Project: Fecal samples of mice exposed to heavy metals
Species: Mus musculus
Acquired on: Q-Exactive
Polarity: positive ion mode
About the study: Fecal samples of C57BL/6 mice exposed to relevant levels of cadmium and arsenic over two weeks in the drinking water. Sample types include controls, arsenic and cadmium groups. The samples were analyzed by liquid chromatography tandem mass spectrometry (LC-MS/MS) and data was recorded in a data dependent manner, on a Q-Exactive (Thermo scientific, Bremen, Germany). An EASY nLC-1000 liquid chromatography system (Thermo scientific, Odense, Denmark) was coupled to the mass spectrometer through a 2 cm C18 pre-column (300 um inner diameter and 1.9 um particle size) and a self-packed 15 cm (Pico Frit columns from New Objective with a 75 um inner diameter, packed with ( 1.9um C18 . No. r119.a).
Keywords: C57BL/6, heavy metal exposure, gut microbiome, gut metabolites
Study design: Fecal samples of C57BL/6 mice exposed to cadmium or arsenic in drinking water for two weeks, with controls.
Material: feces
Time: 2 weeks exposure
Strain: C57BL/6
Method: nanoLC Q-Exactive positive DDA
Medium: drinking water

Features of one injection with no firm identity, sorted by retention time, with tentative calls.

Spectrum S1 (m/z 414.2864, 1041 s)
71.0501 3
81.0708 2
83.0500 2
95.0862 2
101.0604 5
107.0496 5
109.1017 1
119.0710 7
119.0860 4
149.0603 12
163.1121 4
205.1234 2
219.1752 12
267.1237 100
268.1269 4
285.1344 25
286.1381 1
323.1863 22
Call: Composition C22H40NO6+; not identified further. Some main peaks are unassigned, so the spectrum may be mixed.

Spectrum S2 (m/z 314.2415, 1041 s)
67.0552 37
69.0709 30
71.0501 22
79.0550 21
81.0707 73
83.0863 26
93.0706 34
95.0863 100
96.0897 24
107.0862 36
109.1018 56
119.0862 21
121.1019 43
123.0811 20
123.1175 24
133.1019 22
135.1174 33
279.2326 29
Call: Composition C18H33O4+; not identified further. What was isolated is the M+1 isotope of that ion. Estimated probability 0.91.

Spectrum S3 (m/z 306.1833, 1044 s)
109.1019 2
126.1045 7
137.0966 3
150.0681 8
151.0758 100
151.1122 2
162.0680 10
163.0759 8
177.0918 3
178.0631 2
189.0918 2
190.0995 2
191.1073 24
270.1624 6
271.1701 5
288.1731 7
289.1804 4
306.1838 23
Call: Ranked ion formulas (unconfirmed): C16H24N3O3+, score 0.51. Top candidate: [M+H]+ of C16H23N3O3. Under C16H24N3O3+: fragments: 288.1731 C16H22N3O2+, 270.1624 C16H20N3O+, 191.1073 C12H15O2+, 163.0759 C10H11O2+, 151.0758 C9H11O2+.

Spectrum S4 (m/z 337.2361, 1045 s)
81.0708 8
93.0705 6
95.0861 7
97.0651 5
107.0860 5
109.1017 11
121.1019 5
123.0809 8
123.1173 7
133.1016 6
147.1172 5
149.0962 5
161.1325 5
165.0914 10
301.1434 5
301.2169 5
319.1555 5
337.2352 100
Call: Losses from the precursor: 2 H2O to 301.2169. Fragments with one fitting formula: 147.1172 C11H15+, 133.1016 C10H13+, 123.1173 C9H15+, 123.0809 C8H11O+, 121.1019 C9H13+, 109.1017 C8H13+, 107.0860 C8H11+, 97.0651 C6H9O+, 95.0861 C7H11+, 93.0705 C7H9+, 81.0708 C6H9+.

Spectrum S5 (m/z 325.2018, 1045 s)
81.0707 31 = C6H9+
95.0862 38 = C7H11+
99.0811 29 = C6H11O+
109.1018 33 = C8H13+
121.1017 33 = C9H13+
123.0809 26 = C8H11O+
123.1173 32 = C9H15+
147.1172 53 = C11H15+ (loss of C7H14O5)
151.0758 100 = C9H11O2+ (loss of C9H18O3)
152.0792 34
159.1173 24 = C12H15+ (loss of C6H14O5)
161.1330 23 = C12H17+ (loss of C6H12O5)
163.1486 26 = C12H19+ (loss of C6H10O5)
189.1643 25 = C14H21+ (loss of C4H8O5)
191.1072 25 = C12H15O2+ (loss of C6H14O3)
191.1799 27 = C14H23+ (loss of C4H6O5)
203.1801 70 = C15H23+ (loss of C3H6O5)
289.2533 99
Call: Composition C18H29O5+; not identified further. A better scan would help confirm this. Estimated probability 0.91.

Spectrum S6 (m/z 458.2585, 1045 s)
76.0225 26 = C2H6NS+
81.0708 14 = C6H9+
83.0864 17 = C6H11+
93.0706 12 = C7H9+
97.1019 43 = C7H13+
107.0861 22 = C8H11+
109.1020 14 = C8H13+
118.0328 41 = C4H8NOS+
122.0276 100 = C3H8NO2S+
125.0967 88 = C8H13O+
135.1176 11 = C10H15+
146.0275 41 = C5H8NO2S+
149.1331 12 = C11H17+
151.1123 19 = C10H15O+
164.0382 46 = C5H10NO3S+
171.1025 24 = C9H15O3+
189.1129 60 = C9H17O4+
277.2173 68 = C18H29O2+ (loss of C5H11NO4S)
Call: Likely formula C23H39NO6S ([M+H]+, ion C23H40NO6S+). Likely class: Carboxylic acids and derivatives. Estimated probability 0.90.
Candidates for C23H39NO6S [M+H]+, with the chance of each: CCCCCC=CC(CC(=O)CCCCCCCC(=O)O)SCC(NC(C)=O)C(=O)O (in silico): 0.13 | other: 0.87

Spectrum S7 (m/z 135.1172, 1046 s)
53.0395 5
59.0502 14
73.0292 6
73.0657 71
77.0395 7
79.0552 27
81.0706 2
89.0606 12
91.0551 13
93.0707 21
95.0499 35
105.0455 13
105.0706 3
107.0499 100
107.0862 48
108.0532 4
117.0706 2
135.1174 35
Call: Composition C10H15+; not identified further.

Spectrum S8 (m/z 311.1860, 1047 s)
81.0707 17 = C6H9+
95.0863 22 = C7H11+
97.0654 18 = C6H9O+
99.0812 10 = C6H11O+
107.0862 11 = C8H11+
109.1019 18 = C8H13+
115.0760 12 = C6H11O2+ (loss of C11H16O3)
119.0861 10 = C9H11+ (loss of C8H16O5)
121.1018 16 = C9H13+ (loss of C8H14O5)
123.0811 20 = C8H11O+ (loss of C9H16O4)
133.1017 15 = C10H13+ (loss of C7H14O5)
147.1175 11 = C11H15+ (loss of C6H12O5)
155.1074 10 = C9H15O2+ (loss of C8H12O3)
209.1180 70 = C12H17O3+ (loss of C5H10O2)
237.1129 100 = C13H17O4+ (loss of C4H10O)
255.1239 12 = C13H19O5+ (loss of C4H8)
275.2015 22
293.2122 20
Call: Likely formula C17H26O5 ([M+H]+, ion C17H27O5+). Estimated probability 0.84.
